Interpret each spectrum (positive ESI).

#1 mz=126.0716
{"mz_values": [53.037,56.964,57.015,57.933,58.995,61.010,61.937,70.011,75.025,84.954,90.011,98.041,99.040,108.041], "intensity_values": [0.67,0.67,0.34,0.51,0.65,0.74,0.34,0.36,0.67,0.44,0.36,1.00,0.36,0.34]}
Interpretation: Likely aluminium adduct ion: AlC5H11N2+. It comes off at 22.0 min.

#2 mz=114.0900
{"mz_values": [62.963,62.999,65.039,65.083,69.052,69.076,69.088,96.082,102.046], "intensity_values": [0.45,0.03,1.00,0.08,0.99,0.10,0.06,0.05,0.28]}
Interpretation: Best ion formula, uncertain: C6H12NO+. A better scan would help confirm this. Much of the strong signal is not assigned to this ion. It comes off at 21.2 min.

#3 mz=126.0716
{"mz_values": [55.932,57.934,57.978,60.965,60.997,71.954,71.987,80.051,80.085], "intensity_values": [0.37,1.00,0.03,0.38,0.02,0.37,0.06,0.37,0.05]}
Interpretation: Reads as inorganic or metal-containing ion. A better scan would help confirm this. It comes off at 22.1 min.

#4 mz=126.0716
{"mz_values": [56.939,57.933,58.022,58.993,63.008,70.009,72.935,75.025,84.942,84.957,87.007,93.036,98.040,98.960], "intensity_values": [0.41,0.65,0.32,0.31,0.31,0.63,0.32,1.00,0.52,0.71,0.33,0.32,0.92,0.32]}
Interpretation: Precursor loses C2H4 to 98.040, C4H8 to 70.009. It comes off at 21.7 min.

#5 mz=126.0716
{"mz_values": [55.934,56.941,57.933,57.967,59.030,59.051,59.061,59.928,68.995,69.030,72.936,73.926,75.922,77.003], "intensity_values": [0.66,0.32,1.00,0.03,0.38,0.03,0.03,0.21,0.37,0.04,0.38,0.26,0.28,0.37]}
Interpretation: Reads as inorganic or metal-containing ion. A better scan would help confirm this. It comes off at 21.8 min.

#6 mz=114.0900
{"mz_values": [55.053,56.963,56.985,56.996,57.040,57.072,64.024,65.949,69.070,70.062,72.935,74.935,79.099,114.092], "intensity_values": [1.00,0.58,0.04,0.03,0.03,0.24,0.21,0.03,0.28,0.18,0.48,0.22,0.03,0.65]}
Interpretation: Precursor loses CH3NO to 69.070. By mass alone: 69.070 C5H9+, 55.053 C4H7+. It comes off at 22.1 min.

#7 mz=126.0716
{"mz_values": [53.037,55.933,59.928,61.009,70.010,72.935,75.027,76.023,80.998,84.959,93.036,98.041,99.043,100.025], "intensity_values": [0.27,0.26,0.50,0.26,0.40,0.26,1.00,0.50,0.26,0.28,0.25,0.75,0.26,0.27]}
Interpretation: Reads as inorganic or metal-containing ion. A better scan would help confirm this. It comes off at 21.8 min.

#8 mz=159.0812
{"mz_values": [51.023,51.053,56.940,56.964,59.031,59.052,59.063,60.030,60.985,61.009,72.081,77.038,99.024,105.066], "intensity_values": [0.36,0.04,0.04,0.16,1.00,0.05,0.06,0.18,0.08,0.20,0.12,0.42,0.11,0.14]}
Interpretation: By mass alone: 77.038 C6H5+, 51.023 C4H3+. It comes off at 22.0 min.

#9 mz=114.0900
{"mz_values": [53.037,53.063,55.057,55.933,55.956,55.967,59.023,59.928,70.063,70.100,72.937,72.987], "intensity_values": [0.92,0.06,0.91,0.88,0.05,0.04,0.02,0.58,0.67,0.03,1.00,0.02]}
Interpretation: The ion is C6H12NO+. A better scan would help confirm this. Much of the strong signal is not assigned to this ion. It comes off at 21.7 min.

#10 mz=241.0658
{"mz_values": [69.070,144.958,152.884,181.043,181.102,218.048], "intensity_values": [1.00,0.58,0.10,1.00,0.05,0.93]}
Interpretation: Best ion formula, uncertain: C9H14NaO6+. Much of the strong signal is not assigned to this ion. It comes off at 21.3 min.

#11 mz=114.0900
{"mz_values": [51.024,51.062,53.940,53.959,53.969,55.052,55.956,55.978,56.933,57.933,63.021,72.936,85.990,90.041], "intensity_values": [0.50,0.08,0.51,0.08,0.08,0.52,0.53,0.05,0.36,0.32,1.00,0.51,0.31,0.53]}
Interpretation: Best ion formula, uncertain: C6H12NO+. A better scan would help confirm this. Much of the strong signal is not assigned to this ion. It comes off at 22.0 min.

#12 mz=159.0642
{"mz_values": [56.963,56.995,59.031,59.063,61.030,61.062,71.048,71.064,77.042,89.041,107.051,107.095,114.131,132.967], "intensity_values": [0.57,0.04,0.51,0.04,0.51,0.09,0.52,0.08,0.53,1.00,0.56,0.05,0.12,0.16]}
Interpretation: Best ion formula, uncertain: C7H11O4+. Much of the strong signal is not assigned to this ion. It comes off at 21.4 min.

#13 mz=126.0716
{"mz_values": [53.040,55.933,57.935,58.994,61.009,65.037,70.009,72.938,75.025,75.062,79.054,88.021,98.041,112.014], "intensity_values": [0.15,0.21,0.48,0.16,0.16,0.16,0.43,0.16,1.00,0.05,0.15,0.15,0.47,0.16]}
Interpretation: Reads as inorganic or metal-containing ion. A better scan would help confirm this. It comes off at 22.0 min.

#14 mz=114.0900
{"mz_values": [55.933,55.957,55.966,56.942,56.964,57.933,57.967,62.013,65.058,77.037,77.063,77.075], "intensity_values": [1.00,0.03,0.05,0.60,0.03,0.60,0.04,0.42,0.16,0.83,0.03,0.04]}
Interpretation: The ion is C6H12NO+. A better scan would help confirm this. Much of the strong signal is not assigned to this ion. It comes off at 21.6 min.

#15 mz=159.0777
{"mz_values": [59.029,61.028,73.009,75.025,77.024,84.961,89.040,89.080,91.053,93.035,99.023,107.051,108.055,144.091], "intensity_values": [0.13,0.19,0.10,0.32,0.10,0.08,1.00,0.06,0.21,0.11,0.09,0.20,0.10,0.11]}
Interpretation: By mass alone: 91.053 C7H7+, 61.028 C2H5O2+. Often a marker: 91.053 (benzyl or tropylium); isomers are possible. It comes off at 21.8 min.

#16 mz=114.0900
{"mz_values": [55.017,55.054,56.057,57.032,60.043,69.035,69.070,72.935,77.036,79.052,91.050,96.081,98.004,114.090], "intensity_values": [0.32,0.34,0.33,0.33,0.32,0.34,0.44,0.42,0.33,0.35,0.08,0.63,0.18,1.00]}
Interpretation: Likely formula C6H11NO ([M+H]+, ion C6H12NO+). It comes off at 22.1 min.

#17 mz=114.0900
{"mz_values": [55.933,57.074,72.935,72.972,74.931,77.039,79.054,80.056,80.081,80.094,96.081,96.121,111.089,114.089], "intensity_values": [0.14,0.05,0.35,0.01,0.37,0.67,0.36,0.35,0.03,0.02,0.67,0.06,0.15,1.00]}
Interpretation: Best ion formula, uncertain: C6H12NO+. It comes off at 21.7 min.

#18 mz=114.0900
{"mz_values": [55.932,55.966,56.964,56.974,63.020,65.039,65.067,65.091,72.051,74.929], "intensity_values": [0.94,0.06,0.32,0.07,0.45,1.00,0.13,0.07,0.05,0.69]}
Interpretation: The ion is C6H12NO+. A better scan would help confirm this. Much of the strong signal is not assigned to this ion. It comes off at 21.8 min.

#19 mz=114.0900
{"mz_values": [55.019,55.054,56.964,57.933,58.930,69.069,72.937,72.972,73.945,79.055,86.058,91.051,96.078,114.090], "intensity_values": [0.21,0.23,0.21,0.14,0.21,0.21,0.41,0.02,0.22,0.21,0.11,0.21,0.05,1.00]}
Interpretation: The ion is C6H12NO+. A better scan would help confirm this. It comes off at 22.0 min.

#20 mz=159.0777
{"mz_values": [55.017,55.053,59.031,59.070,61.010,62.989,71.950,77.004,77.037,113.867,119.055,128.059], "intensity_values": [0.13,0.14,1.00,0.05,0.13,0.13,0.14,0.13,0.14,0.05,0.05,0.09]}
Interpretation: By mass alone: 55.053 C4H7+, 55.017 C3H3O+. It comes off at 21.8 min.

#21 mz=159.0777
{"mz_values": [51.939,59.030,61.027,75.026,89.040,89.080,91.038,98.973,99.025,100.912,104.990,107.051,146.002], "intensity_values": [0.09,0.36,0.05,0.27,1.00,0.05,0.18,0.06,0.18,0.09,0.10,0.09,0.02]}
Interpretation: No annotation. It comes off at 21.7 min.

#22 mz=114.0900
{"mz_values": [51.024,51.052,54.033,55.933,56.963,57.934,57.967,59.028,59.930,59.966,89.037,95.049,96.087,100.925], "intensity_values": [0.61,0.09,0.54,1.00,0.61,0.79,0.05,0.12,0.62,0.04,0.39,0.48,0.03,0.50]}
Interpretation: The ion is C6H12NO+. A better scan would help confirm this. Much of the strong signal is not assigned to this ion. It comes off at 21.6 min.

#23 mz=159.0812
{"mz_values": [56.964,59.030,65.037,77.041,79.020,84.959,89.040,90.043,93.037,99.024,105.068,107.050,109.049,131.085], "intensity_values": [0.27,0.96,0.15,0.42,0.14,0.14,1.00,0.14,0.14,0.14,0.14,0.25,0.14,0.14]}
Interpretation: By mass alone: 131.085 C10H11+, 65.037 C5H5+. It comes off at 21.9 min.

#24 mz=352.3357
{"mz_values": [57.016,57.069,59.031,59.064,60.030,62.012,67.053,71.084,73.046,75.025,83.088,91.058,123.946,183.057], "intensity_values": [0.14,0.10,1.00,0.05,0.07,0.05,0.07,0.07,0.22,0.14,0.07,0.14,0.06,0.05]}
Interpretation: By mass alone: 71.084 C5H11+, 67.053 C5H7+, 57.069 C4H9+. It comes off at 21.5 min.

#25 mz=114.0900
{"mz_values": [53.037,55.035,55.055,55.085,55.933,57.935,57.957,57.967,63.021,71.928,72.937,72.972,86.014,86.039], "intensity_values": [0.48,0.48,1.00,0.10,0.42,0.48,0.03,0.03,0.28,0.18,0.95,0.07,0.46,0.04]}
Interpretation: The ion is C6H12NO+. A better scan would help confirm this. Much of the strong signal is not assigned to this ion. It comes off at 22.1 min.

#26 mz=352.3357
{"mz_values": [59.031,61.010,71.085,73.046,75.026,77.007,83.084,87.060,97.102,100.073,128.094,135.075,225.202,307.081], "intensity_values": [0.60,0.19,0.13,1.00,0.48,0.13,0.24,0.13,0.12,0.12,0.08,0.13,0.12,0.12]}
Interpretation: By mass alone: 83.084 C6H11+, 71.085 C5H11+. It comes off at 21.2 min.

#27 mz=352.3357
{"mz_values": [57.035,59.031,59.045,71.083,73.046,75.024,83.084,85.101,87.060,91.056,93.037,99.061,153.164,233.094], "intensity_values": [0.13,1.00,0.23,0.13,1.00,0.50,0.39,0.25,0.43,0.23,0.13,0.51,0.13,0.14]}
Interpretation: By mass alone: 85.101 C6H13+, 83.084 C6H11+. It comes off at 21.5 min.

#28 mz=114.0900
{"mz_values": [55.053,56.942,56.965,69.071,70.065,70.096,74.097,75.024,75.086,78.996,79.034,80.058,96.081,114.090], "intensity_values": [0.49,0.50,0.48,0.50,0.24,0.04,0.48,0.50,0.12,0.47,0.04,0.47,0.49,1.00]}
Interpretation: Best ion formula, uncertain: C6H12NO+. It comes off at 21.8 min.

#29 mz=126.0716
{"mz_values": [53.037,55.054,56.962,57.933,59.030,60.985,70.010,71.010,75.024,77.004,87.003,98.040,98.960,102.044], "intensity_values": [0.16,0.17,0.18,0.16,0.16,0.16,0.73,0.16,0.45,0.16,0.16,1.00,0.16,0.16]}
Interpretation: Precursor loses C2H4 to 98.040, C4H8 to 70.010. It comes off at 21.9 min.

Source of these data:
Acquired on: 6520 Quadrupole Time-of-Flight LC/MS
Run type: blank
Title: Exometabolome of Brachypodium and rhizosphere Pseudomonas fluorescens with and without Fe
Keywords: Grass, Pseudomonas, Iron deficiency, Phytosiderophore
